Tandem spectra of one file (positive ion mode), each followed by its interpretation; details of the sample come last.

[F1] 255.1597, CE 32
84.960:15 109.101:13[C8H13+ loss of C6H10O4] 137.095:7 139.074:15 149.134:9 151.148:8[C11H19+ loss of C3H4O4] 167.143:7[C11H19O+ loss of C3H4O3] 181.086:24[C10H13O3+ loss of C4H10O] 195.103:7 195.138:100[C12H19O2+ loss of C2H4O2]
Annotation: C14H23O4+; most likely C14H22O4 as [M+H]+. No structure assigned. A better scan would help confirm this. (p = 0.71) The spectrum may be mixed. RT = 707 s

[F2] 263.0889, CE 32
84.960:41 105.070:46[C8H9+ loss of C4H7NaO5] 119.086:68[C9H11+ loss of C3H5NaO5] 133.101:40[C10H13+ loss of C2H3NaO5] 147.081:32[C10H11O+ loss of C2H5NaO4] 174.901:35 203.181:33 245.195:26 248.904:34 263.089:100[C12H16NaO5+ precursor]
Annotation: C12H16NaO5+; most likely C12H16O5 as [M+Na]+. No structure assigned. A better scan would help confirm this. (p = 0.88). RT = 706 s.
Ranked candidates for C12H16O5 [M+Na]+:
- CMPF, CCCc1oc(CCC(=O)O)c(C(=O)O)c1C 21%
- 2-carboxyethyl-5-furanpentanoic acid, O=C(O)CCCCc1ccc(CCC(=O)O)o1 5%
- CCCC1CC2=C(C(=O)O1)C(O)C(O)CC2=O 3%
- something else 71%

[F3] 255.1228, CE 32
57.070:6[C4H9+ loss of C9H10O5] 84.960:13 109.101:12[C8H13+ loss of C5H6O5] 139.074:16 149.133:9[C11H17+ loss of C2H2O5] 151.148:10 181.086:23[C10H13O3+ loss of C3H6O2] 195.138:100 223.132:6 240.938:7
Annotation: C13H19O5+; most likely C13H18O5 as [M+H]+. No structure assigned. A better scan would help confirm this. (p = 0.90) The spectrum may be mixed. RT = 707 s

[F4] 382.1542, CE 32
182.050:65[C6H8N5S+] 194.050:23[C7H8N5S+ loss of C9H16O4] 250.112:100[C11H16N5S+ from *n1cnc2c(NCC=C(C)C)nc(SC)nc21] 382.153:66[C16H24N5O4S+ precursor]
Annotation: [M+H]+ of C16H23N5O4S, probably CSc1nc(NCC=C(C)C)c2ncn(C3OC(CO)C(O)C3O)c2n1. Class: Purine nucleosides. (p = 0.77). RT = 705 s.
Ranked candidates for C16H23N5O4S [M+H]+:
- CSc1nc(NCC=C(C)C)c2ncn(C3OC(CO)C(O)C3O)c2n1 77%
- something else 23%

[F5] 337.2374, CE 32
81.070:27[C6H9+] 121.102:27[C9H13+] 165.129:29 202.875:37 208.884:30 218.868:95 220.885:39 301.218:30[C20H29O2+ loss of 2 H2O] 319.228:100[C20H31O3+ loss of H2O] 322.922:37
Annotation: C20H33O4+; most likely C20H32O4 as [M+H]+. No structure assigned. (p = 0.72) The spectrum may be mixed. RT = 705 s

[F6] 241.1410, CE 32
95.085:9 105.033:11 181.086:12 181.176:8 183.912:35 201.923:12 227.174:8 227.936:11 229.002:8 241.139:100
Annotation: Fragments with one fitting formula: 95.085 C7H11+. RT = 705 s

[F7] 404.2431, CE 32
115.076:2[C6H11O2+] 168.064:2 189.151:2[C13H19N+•] 206.080:3 207.087:4 220.098:8 221.106:12[C12H15NO3+•] 234.112:8[C13H16NO3+ loss of C10H18O2] 277.167:10[C16H23NO3+•] 404.243:100[C23H34NO5+ precursor]
Annotation: C23H34NO5+; most likely C23H33NO5 as [M+H]+. No structure assigned. (p = 0.72). RT = 707 s

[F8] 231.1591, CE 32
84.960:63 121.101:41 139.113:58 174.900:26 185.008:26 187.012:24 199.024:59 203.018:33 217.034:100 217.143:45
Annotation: Best ion formula, uncertain: C12H23O4+. Some main peaks are unassigned, so the spectrum may be mixed. RT = 704 s

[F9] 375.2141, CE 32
313.215:1[C19H30NaO2+ loss of CH2O3] 357.204:6[C20H30NaO4+ loss of H2O] 375.214:100[C20H32NaO5+ precursor]
Annotation: Best ion formula, uncertain: C20H32NaO5+. (p = 0.78). RT = 706 s.
Ranked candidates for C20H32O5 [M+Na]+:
- Prostaglandin E2, CCCCCC(O)C=CC1C(O)CC(=O)C1CC=CCCCC(=O)O 17%
- PGI2, CCCCCC(O)C=CC1C(O)CC2OC(=CCCCC(=O)O)CC21 8%
- something else 75%

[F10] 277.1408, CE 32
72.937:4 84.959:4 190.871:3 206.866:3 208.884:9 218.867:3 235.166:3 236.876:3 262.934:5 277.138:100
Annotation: Likely inorganic or metal-containing ion. (p = 0.80) The spectrum may be mixed. RT = 706 s

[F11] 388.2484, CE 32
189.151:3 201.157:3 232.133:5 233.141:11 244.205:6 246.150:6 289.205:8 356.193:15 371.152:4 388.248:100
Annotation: Best ion formula, uncertain: C23H34NO4+. Another ion of the same compound would help confirm this. RT = 705 s

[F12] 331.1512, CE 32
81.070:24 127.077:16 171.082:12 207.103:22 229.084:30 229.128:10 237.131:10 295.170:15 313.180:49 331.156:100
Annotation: Fragments with one fitting formula: 81.070 C6H9+. The spectrum may be mixed. RT = 705 s

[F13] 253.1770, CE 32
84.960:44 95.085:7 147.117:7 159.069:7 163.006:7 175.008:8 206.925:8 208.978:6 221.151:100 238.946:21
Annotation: Losses from the precursor: CH4O to 221.151. RT = 705 s

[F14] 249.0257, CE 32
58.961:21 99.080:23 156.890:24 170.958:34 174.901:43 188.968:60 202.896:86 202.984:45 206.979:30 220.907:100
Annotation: Likely inorganic or metal-containing ion. (p = 0.80) The spectrum may be mixed. RT = 705 s

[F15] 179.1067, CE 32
57.034:36[C3H5O+ loss of C8H10O] 72.937:3 84.960:5 102.968:3 104.984:3 116.964:4 132.958:5 132.980:8 151.076:22[C9H11O2+ loss of C2H4] 179.107:100[C11H15O2+ precursor]
Annotation: C11H15O2+; most likely C11H14O2 as [M+H]+. No structure assigned. (p = 0.89). RT = 706 s.
Ranked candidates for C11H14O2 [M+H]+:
- 1-(4-ethoxyphenyl)propan-1-one, CCOc1ccc(C(=O)CC)cc1 19%
- something else 81%

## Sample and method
MS platform: Thermo Q Exactive HF-X Orbitrap
This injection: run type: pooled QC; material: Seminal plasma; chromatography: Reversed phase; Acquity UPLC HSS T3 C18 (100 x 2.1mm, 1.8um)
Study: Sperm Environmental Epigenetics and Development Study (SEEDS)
